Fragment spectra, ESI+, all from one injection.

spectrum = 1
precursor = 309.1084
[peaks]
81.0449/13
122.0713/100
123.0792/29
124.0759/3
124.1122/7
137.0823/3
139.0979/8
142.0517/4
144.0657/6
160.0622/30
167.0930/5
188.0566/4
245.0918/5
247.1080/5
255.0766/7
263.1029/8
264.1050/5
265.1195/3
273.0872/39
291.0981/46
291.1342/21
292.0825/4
Neutral losses: H2O to 291.0981, 2 H2O to 273.0872. By mass alone: 160.0622 C7H6N5+, 144.0657 C6H10NO3+, 139.0979 C6H11N4+, 124.1122 C8H14N+, 122.0713 C6H8N3+, 81.0449 C4H5N2+. No formula scored well. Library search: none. RT = 79 s

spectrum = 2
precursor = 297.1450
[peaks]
81.0449/5 <C4H5N2+>
122.0713/100 <C6H8N3+ (loss of C9H9N3O)>
123.0795/3
150.0662/2
154.0430/2
163.0981/5 <C8H11N4+ (loss of C7H6N2O)>
188.1186/4 <C11H14N3+ (loss of C4H3N3O)>
191.0931/5 <C9H11N4O+ (loss of C6H6N2)>
205.1451/3
251.0996/2
269.1069/7
279.0973/5
279.1343/3
297.1454/23 <C15H17N6O+ (precursor)>
Tentative composition C15H17N6O+. RT = 82 s

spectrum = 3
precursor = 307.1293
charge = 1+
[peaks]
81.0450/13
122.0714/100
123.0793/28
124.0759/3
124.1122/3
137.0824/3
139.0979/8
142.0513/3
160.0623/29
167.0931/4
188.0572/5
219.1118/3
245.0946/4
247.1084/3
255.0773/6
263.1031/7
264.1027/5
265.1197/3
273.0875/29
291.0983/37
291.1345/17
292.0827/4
Composition C15H19N2O5+; not identified further. A better scan would help confirm this. RT = 83 s

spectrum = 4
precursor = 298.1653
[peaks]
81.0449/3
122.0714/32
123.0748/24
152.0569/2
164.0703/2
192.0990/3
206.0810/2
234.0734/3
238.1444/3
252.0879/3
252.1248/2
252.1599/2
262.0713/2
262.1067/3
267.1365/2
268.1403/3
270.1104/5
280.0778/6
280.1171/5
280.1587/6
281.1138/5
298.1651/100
Tentative composition C15H24NO5+. Another ion of the same compound would help confirm this. RT = 83 s

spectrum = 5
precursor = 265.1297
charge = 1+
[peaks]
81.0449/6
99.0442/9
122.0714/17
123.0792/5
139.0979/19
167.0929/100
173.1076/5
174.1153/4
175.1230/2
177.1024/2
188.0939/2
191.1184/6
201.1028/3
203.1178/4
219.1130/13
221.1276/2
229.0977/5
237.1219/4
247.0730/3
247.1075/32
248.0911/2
By mass alone: 167.0929 C7H11N4O+, 139.0979 C6H11N4+, 122.0714 C6H8N3+, 99.0442 C5H7O2+, 81.0449 C4H5N2+. No formula scored well. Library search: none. RT = 92 s

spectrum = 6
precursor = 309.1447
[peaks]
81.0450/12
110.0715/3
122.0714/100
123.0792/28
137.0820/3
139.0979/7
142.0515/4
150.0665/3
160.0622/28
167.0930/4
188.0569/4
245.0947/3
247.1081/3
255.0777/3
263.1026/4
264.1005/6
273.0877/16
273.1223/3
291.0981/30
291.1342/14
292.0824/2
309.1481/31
Composition C15H21N2O5+; not identified further. A better scan would help confirm this. RT = 94 s

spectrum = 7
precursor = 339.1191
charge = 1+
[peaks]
110.0601/6 <C6H8NO+>
122.0714/9
204.1024/6 <C12H14NO2+ (loss of C3H5NO5)>
232.0971/8 <C13H14NO3+ (loss of C2H5NO4)>
248.0921/6 <C13H14NO4+ (loss of C2H5NO3)>
249.1235/5 <C13H17N2O3+ (loss of C2H2O4)>
259.1076/7 <C14H15N2O3+ (loss of CH4O4)>
275.1015/13
276.0873/7 <C14H14NO5+ (loss of CH5NO2)>
277.1180/9 <C14H17N2O4+ (loss of CH2O3)>
279.0976/6 <C13H15N2O5+ (loss of C2H4O2)>
293.1127/21 <C14H17N2O5+ (loss of CH2O2)>
294.0971/6 <C14H16NO6+ (loss of CH3NO)>
303.0963/14
303.1329/6
304.0826/8 <C15H14NO6+ (loss of H2O + NH3)>
321.0693/5
321.1078/58 <C15H17N2O6+ (loss of H2O)>
321.1452/26
322.0929/11 <C15H16NO7+ (loss of NH3)>
322.1338/6
339.1179/100 <C15H19N2O7+ (precursor)>
Likely formula C15H18N2O7 ([M+H]+, ion C15H19N2O7+). RT = 97 s

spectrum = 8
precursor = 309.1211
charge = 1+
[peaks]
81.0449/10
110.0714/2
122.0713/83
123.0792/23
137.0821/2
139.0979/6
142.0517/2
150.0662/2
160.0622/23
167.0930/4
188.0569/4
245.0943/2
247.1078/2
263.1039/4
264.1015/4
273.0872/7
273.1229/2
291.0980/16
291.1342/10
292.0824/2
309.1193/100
By mass alone: 160.0622 C7H6N5+, 139.0979 C6H11N4+, 122.0713 C6H8N3+, 81.0449 C4H5N2+. No formula scored well. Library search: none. RT = 97 s

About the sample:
Source given for the study: environmental samples
Instrument: Q Exactive
Preparation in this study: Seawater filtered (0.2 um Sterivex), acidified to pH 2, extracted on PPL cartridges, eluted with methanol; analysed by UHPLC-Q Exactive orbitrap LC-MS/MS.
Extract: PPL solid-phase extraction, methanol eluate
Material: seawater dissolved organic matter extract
Setting: dark incubation experiment
Data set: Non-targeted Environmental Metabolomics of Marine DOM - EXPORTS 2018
